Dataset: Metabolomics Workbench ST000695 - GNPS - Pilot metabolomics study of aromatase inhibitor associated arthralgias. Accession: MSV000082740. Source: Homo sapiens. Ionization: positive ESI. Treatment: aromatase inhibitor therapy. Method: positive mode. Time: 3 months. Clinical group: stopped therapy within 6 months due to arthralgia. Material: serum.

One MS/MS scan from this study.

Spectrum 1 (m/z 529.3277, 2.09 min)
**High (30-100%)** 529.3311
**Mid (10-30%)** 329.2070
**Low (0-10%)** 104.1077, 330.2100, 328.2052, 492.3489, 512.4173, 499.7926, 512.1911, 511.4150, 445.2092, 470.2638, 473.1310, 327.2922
By mass alone: 104.1077 C5H14NO+.
